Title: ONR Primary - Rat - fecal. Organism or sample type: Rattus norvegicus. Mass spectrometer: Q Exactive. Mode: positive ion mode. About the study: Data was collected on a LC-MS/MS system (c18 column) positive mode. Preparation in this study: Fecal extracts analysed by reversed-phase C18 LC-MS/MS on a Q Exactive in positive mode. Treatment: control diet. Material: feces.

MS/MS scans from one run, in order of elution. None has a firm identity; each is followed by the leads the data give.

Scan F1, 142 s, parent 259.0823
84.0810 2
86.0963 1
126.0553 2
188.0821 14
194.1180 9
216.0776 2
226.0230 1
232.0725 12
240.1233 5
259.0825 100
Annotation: C12H11N4O3+; most likely C12H10N4O3 as [M+H]+. No structure assigned. Likely class: Pteridines and derivatives. This scan alone may not settle the call. (p = 0.91).
Possible structures for C12H10N4O3 [M+H]+ (probability): 8-methoxy-7-methyl-1H-benzo[g]pteridine-2,4-dione, COc1cc2nc3[nH]c(=O)[nH]c(=O)c3nc2cc1C: 0.09 | 11-hydroxylumichrome, Cc1cc2nc3[nH]c(=O)[nH]c(=O)c3nc2cc1CO: 0.06 | not listed: 0.85
Fragment ions: 126.0553 C6H8NO2+ | 188.0821 C10H10N3O+ (C2HNO2 lost) | 216.0776 C11H10N3O2+ (HNCO lost) | 232.0725 C11H10N3O3+ (HCN lost) | 259.0825 precursor

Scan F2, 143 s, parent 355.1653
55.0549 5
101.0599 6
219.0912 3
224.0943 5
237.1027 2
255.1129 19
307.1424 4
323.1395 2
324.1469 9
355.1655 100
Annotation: Ion formula probably C20H23N2O4+. Another ion of the same compound would help confirm this. (p = 0.57).
Fragment ions: 55.0549 C4H7+ | 101.0599 C5H9O2+ | 219.0912 C15H11N2+ | 224.0943 C14H12N2O+• | 237.1027 C15H13N2O+ | 255.1129 C15H15N2O2+ | 323.1395 C19H19N2O3+ (CH4O lost) | 324.1469 C19H20N2O3+• | 355.1655 precursor

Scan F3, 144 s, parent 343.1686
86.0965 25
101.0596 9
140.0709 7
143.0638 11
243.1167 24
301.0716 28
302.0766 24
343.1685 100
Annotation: Ion formula probably C16H27N2O4S+. This scan alone may not settle the call. (p = 0.70).
Fragment ions: 86.0965 C5H12N+ | 101.0596 C5H9O2+ | 140.0709 C7H10NO2+ | 143.0638 C6H11N2S+ | 243.1167 C11H19N2O2S+ | 343.1685 precursor

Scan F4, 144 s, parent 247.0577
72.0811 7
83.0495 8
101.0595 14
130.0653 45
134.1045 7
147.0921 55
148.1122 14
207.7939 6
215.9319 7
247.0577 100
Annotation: The ion is C11H12NaO5+. Another ion of the same compound would help confirm this.

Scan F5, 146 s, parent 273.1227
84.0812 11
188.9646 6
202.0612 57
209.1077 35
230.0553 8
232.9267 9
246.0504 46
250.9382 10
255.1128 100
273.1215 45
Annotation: The ion is C15H17N2O3+. This scan alone may not settle the call. (p = 0.93).
Fragment ions: 84.0812 C5H10N+ | 209.1077 C14H13N2+ (CH2O2 + H2O lost) | 255.1128 C15H15N2O2+ (H2O lost) | 273.1215 precursor

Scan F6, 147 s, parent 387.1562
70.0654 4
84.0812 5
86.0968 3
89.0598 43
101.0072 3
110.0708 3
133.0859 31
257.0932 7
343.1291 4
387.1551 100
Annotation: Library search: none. Formula: undetermined. Low-mass fragments fit 133.0859 C6H13O3+, 110.0708 C5H8N3+, 89.0598 C4H9O2+, 86.0968 C5H12N+, 84.0812 C5H10N+, 70.0654 C4H8N+. Possible markers: 133.0859 (polyethylene glycol unit), 89.0598 (polyethylene glycol unit).

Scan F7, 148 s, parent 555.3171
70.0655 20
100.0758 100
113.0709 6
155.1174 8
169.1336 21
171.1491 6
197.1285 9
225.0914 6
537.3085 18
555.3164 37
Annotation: Ion formula probably C30H43N4O6+. (p = 0.70).
Fragment ions: 70.0655 C4H8N+ | 100.0758 C5H10NO+ | 113.0709 C5H9N2O+ | 155.1174 C8H15N2O+ | 169.1336 C9H17N2O+ | 171.1491 C9H19N2O+ | 197.1285 C10H17N2O2+ | 225.0914 C15H13O2+ | 537.3085 C30H41N4O5+ (H2O lost) | 555.3164 precursor

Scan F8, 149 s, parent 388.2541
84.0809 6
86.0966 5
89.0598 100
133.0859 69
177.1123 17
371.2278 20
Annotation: Likely Octaethylene glycol, OCCOCCOCCOCCOCCOCCOCCOCCO (C16H34O9, [M+NH4]+). Likely class: Organooxygen compounds. (p = 0.90).
Possible structures for C16H34O9 [M+NH4]+ (probability): Octaethylene glycol, OCCOCCOCCOCCOCCOCCOCCOCCO: 0.90 | not listed: 0.10
Fragment ions: 89.0598 C4H9O2+ (piece *CCOCCO) | 133.0859 C6H13O3+ (piece *CCOCCOCCO) | 177.1123 C8H17O4+ (piece *CCOCCOCCOCCO) | 371.2278 C16H35O9+ (NH3 lost)

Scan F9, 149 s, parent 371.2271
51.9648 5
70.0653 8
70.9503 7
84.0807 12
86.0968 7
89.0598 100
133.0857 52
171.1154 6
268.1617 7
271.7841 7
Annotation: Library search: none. Formula: undetermined. Low-mass fragments fit 133.0857 C6H13O3+, 89.0598 C4H9O2+, 86.0968 C5H12N+, 84.0807 C5H10N+, 70.0653 C4H8N+. Possible markers: 133.0857 (polyethylene glycol unit), 89.0598 (polyethylene glycol unit).

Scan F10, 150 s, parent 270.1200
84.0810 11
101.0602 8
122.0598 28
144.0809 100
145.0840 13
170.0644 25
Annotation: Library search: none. Formula: undetermined. Low-mass fragments fit 144.0809 C10H10N+, 122.0598 C7H8NO+, 101.0602 C5H9O2+, 84.0810 C5H10N+.

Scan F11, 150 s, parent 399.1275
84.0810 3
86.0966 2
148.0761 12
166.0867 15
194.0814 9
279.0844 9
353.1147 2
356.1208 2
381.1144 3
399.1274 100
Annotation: Likely Riboflavin, Cc1cc2nc3c(=O)[nH]c(=O)nc-3n(CC(O)C(O)C(O)CO)c2cc1C (C17H20N4O6, [M+Na]+). (p = 0.85).
Possible structures for C17H20N4O6 [M+Na]+ (probability): Riboflavin, Cc1cc2nc3c(=O)[nH]c(=O)nc-3n(CC(O)C(O)C(O)CO)c2cc1C: 0.85 | not listed: 0.15
Fragment ions: 84.0810 C5H10N+ | 86.0966 C5H12N+ | 148.0761 C9H10NO+ | 166.0867 C9H12NO2+ | 194.0814 C10H12NO3+ | 356.1208 C16H19N3NaO5+ (HNCO lost) | 399.1274 precursor

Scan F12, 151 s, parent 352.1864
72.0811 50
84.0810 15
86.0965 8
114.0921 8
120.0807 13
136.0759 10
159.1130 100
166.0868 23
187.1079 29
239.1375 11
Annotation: [M+H]+ of C17H25N3O5; a weak lead is Val-Ser-Phe, CC(C)C(N)C(=O)NC(CO)C(=O)NC(Cc1ccccc1)C(=O)O or something close to it. Likely class: Polypeptides. (p = 0.67).
Possible structures for C17H25N3O5 [M+H]+ (probability): Val-Ser-Phe, CC(C)C(N)C(=O)NC(CO)C(=O)NC(Cc1ccccc1)C(=O)O: 0.67 | Ser-Val-Phe, CC(C)C(NC(=O)C(N)CO)C(=O)NC(Cc1ccccc1)C(=O)O: 0.04 | not listed: 0.29
Fragment ions: 72.0811 C4H10N+ | 84.0810 C5H10N+ | 86.0965 C5H12N+ | 114.0921 C6H12NO+ | 120.0807 C8H10N+ | 136.0759 C8H10NO+ | 159.1130 C7H15N2O2+ | 166.0868 C9H12NO2+ | 187.1079 C8H15N2O3+

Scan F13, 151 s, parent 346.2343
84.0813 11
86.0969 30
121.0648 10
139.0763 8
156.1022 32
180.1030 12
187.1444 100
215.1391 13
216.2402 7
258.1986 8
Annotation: C16H32N3O5+; most likely C16H31N3O5 as [M+H]+. No structure assigned. This scan alone may not settle the call. (p = 0.71).
Possible structures for C16H31N3O5 [M+H]+ (probability): Thr-Ile-Leu, CCC(C)C(NC(=O)C(N)C(C)O)C(=O)NC(CC(C)C)C(=O)O: 0.05 | Thr-Ile-Ile, CCC(C)C(NC(=O)C(NC(=O)C(N)C(C)O)C(C)CC)C(=O)O: 0.03 | Thr-Leu-Leu, CC(C)CC(NC(=O)C(CC(C)C)NC(=O)C(N)C(C)O)C(=O)O: 0.03 | Thr-Leu-Ile, CCC(C)C(NC(=O)C(CC(C)C)NC(=O)C(N)C(C)O)C(=O)O: 0.03 | not listed: 0.86
Fragment ions: 84.0813 C5H10N+ | 86.0969 C5H12N+ | 121.0648 C8H9O+ | 139.0763 C8H11O2+ | 156.1022 C8H14NO2+ | 180.1030 C10H14NO2+ | 187.1444 C9H19N2O2+ | 215.1391 C10H19N2O3+

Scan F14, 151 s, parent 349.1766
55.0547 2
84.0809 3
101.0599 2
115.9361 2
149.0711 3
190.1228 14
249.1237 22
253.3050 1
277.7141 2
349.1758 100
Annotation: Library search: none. Tentative formulas, best first: C18H25N2O5+ (80% of fragment height). Low-mass fragments fit 101.0599 C5H9O2+, 84.0809 C5H10N+, 55.0547 C4H7+.

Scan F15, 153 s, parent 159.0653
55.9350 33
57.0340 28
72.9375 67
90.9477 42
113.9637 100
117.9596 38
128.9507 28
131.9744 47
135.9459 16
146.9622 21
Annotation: Ion formula probably C7H11O4+. This scan alone may not settle the call. Much of the strong signal is not assigned to this ion.

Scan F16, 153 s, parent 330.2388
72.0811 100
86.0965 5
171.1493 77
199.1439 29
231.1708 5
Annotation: C16H32N3O4+; most likely C16H31N3O4 as [M+H]+. No structure assigned. (p = 0.99).
Possible structures for C16H31N3O4 [M+H]+ (probability): Val-Val-Leu, CC(C)CC(NC(=O)C(NC(=O)C(N)C(C)C)C(C)C)C(=O)O: 0.29 | Val-Val-Ile, CCC(C)C(NC(=O)C(NC(=O)C(N)C(C)C)C(C)C)C(=O)O: 0.18 | not listed: 0.53
Fragment ions: 72.0811 C4H10N+ | 86.0965 C5H12N+ | 171.1493 C9H19N2O+ | 199.1439 C10H19N2O2+ | 231.1708 C11H23N2O3+ (C5H9NO lost)

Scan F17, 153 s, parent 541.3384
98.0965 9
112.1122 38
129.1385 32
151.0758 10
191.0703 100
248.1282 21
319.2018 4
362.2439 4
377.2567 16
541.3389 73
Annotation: C30H45N4O5+; most likely C30H44N4O5 as [M+H]+. No structure assigned. (p = 0.90).
Fragment ions: 98.0965 C6H12N+ | 112.1122 C7H14N+ | 129.1385 C7H17N2+ | 151.0758 C9H11O2+ | 191.0703 C11H11O3+ | 248.1282 C14H18NO3+ | 319.2018 C18H27N2O3+ | 362.2439 C20H32N3O3+ | 541.3389 precursor

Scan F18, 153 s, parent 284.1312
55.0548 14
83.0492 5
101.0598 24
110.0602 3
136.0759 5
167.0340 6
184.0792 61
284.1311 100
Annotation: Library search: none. Tentative formulas, best first: C14H22NO3S+ (79% of fragment height). If right, neutral C14H21NO3S, [M+H]+. Under C14H22NO3S+: fragments: 184.0792 C9H14NOS+, 136.0759 C8H10NO+, 110.0602 C6H8NO+, 101.0598 C5H9O2+, 83.0492 C5H7O+, 55.0548 C4H7+.

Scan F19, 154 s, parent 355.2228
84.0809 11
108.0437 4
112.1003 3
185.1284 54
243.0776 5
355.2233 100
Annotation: C18H31N2O5+; most likely C18H30N2O5 as [M+H]+. No structure assigned. This scan alone may not settle the call. (p = 0.72).
Fragment ions: 84.0809 C5H10N+ | 108.0437 C6H6NO+ | 185.1284 C9H17N2O2+ | 355.2233 precursor

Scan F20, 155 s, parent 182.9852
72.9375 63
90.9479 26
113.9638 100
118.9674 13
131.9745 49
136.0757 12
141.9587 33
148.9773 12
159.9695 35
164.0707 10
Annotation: Reads as inorganic or metal-containing ion. (p = 0.80)

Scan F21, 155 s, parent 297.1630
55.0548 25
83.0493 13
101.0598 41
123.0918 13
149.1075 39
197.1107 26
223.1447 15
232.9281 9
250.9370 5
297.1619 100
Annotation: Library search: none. Tentative formulas, best first: C15H25N2O2S+ (87% of fragment height). Low-mass fragments fit 149.1075 C9H13N2+, 123.0918 C7H11N2+, 101.0598 C5H9O2+, 83.0493 C5H7O+, 55.0548 C4H7+.

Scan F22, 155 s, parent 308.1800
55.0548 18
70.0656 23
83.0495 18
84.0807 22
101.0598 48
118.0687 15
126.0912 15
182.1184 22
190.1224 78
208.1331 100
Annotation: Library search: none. Formula: undetermined. Low-mass fragments fit 126.0912 C7H12NO+, 101.0598 C5H9O2+, 84.0807 C5H10N+, 83.0495 C5H7O+, 70.0656 C4H8N+, 55.0548 C4H7+. Possible markers: 84.0807 (lysine or pipecolate immonium), 70.0656 (proline immonium).

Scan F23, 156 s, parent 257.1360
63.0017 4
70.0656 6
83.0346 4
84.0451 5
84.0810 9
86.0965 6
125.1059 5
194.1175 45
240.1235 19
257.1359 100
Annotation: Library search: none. Formula: undetermined. Low-mass fragments fit 86.0965 C5H12N+, 84.0810 C5H10N+, 70.0656 C4H8N+. Possible markers: 84.0810 (lysine or pipecolate immonium).

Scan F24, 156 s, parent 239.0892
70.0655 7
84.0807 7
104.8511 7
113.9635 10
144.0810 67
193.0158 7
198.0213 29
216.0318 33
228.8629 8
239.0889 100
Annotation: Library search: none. Formula: undetermined. Low-mass fragments fit 144.0810 C10H10N+, 84.0807 C5H10N+, 70.0655 C4H8N+.

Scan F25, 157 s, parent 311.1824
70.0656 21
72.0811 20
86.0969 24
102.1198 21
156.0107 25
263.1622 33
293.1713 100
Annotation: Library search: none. Formula: undetermined. Losses from the precursor: H2O to 293.1713. Low-mass fragments fit 86.0969 C5H12N+, 72.0811 C4H10N+, 70.0656 C4H8N+. Possible markers: 86.0969 (leucine or isoleucine immonium), 70.0656 (proline immonium).

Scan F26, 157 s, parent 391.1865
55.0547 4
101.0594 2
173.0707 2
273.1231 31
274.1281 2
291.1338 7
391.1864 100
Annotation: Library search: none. Tentative formulas, best first: C20H27N2O6+ (83% of fragment height). If right, neutral C20H26N2O6, [M+H]+. Under C20H27N2O6+: assigned ions: 291.1338 C15H19N2O4+, 273.1231 C15H17N2O3+, 173.0707 C10H9N2O+, 101.0594 C5H9O2+, 55.0547 C4H7+.

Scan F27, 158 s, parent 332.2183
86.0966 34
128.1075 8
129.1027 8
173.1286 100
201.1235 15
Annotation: [M+H]+ of C15H29N3O5; a weak lead is Ser-Ile-Leu, CCC(C)C(NC(=O)C(N)CO)C(=O)NC(CC(C)C)C(=O)O or something close to it. Likely class: Carboxylic acids and derivatives. (p = 0.51).
Possible structures for C15H29N3O5 [M+H]+ (probability): Ser-Ile-Ile, CCC(C)C(NC(=O)C(NC(=O)C(N)CO)C(C)CC)C(=O)O: 0.16 | Ser-Ile-Leu, CCC(C)C(NC(=O)C(N)CO)C(=O)NC(CC(C)C)C(=O)O: 0.10 | Ser-Leu-Leu, CC(C)CC(NC(=O)C(CC(C)C)NC(=O)C(N)CO)C(=O)O: 0.04 | Ser-Leu-Ile, CCC(C)C(NC(=O)C(CC(C)C)NC(=O)C(N)CO)C(=O)O: 0.04 | not listed: 0.66
Fragment ions: 86.0966 C5H12N+ | 128.1075 C7H14NO+ | 129.1027 C6H13N2O+ | 173.1286 C8H17N2O2+ | 201.1235 C9H17N2O3+

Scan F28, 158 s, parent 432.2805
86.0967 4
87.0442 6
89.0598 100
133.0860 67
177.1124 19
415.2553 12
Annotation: Likely Nonaethylene glycol, OCCOCCOCCOCCOCCOCCOCCOCCOCCO (C18H38O10, [M+NH4]+). Likely class: Organooxygen compounds. (p = 0.87).
Possible structures for C18H38O10 [M+NH4]+ (probability): Nonaethylene glycol, OCCOCCOCCOCCOCCOCCOCCOCCOCCO: 0.87 | not listed: 0.13
Fragment ions: 87.0442 C4H7O2+ | 89.0598 C4H9O2+ (piece *CCOCCO) | 133.0860 C6H13O3+ (piece *CCOCCOCCO) | 177.1124 C8H17O4+ (piece *CCOCCOCCOCCO) | 415.2553 C18H39O10+ (NH3 lost)

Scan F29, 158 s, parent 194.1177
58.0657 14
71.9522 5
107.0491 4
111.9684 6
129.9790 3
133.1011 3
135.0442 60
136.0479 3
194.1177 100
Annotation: [M]+ of C11H16NO2; a weak lead is (4-carboxyphenyl)methyl-trimethylazanium, C[N+](C)(C)Cc1ccc(C(=O)O)cc1 or something close to it. (p = 0.52).
Possible structures for C11H16NO2 [M]+ (probability): (4-carboxyphenyl)methyl-trimethylazanium, C[N+](C)(C)Cc1ccc(C(=O)O)cc1: 0.47 | (3-carboxyphenyl)methyl-trimethylazanium, C[N+](C)(C)Cc1cccc(C(=O)O)c1: 0.06 | not listed: 0.47
Fragment ions: 58.0657 C3H8N+ | 107.0491 C7H7O+ (C4H9NO lost) | 133.1011 C10H13+ (CH3NO2 lost) | 135.0442 C8H7O2+ (C3H9N lost) | 194.1177 precursor

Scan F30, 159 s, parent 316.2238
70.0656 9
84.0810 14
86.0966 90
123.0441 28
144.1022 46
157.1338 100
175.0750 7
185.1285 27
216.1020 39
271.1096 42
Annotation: Ion formula probably C15H30N3O4+. This scan alone may not settle the call. (p = 0.66).
Fragment ions: 70.0656 C4H8N+ | 84.0810 C5H10N+ | 86.0966 C5H12N+ | 123.0441 C7H7O2+ | 144.1022 C7H14NO2+ | 157.1338 C8H17N2O+ | 185.1285 C9H17N2O2+

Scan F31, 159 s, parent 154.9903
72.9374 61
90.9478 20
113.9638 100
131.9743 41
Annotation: Reads as inorganic or metal-containing ion. (p = 0.80)

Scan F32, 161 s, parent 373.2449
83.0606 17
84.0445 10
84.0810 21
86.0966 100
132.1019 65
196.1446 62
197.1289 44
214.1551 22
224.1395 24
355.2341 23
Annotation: [M+H]+ of C17H32N4O5; a weak lead is Gln-Leu-Ile, CCC(C)C(NC(=O)C(CC(C)C)NC(=O)C(N)CCC(N)=O)C(=O)O or something close to it. (p = 0.52).
Possible structures for C17H32N4O5 [M+H]+ (probability): Gln-Ile-Leu, CCC(C)C(NC(=O)C(N)CCC(N)=O)C(=O)NC(CC(C)C)C(=O)O: 0.08 | Gln-Leu-Ile, CCC(C)C(NC(=O)C(CC(C)C)NC(=O)C(N)CCC(N)=O)C(=O)O: 0.05 | Gln-Leu-Leu, CC(C)CC(NC(=O)C(CC(C)C)NC(=O)C(N)CCC(N)=O)C(=O)O: 0.05 | not listed: 0.82
Fragment ions: 83.0606 C4H7N2+ | 84.0445 C4H6NO+ | 84.0810 C5H10N+ | 86.0966 C5H12N+ | 132.1019 C6H14NO2+ | 196.1446 C10H18N3O+ | 197.1289 C10H17N2O2+ | 214.1551 C10H20N3O2+ | 224.1395 C11H18N3O2+ | 355.2341 C17H31N4O4+ (H2O lost)

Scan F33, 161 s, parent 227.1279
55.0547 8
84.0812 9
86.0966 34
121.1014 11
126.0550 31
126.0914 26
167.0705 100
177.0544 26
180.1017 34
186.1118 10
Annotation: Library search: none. Formula: undetermined. Low-mass fragments fit 121.1014 C9H13+, 86.0966 C5H12N+, 84.0812 C5H10N+, 55.0547 C4H7+. Possible markers: 86.0966 (leucine or isoleucine immonium).

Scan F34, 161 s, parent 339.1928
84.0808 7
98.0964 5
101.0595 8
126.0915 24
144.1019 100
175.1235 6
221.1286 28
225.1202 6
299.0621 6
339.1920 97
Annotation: Ion formula probably C17H27N2O5+. This scan alone may not settle the call. (p = 0.71).
Fragment ions: 84.0808 C5H10N+ | 98.0964 C6H12N+ | 101.0595 C5H9O2+ | 126.0915 C7H12NO+ | 144.1019 C7H14NO2+ | 175.1235 C11H15N2+ | 221.1286 C12H17N2O2+ | 339.1920 precursor
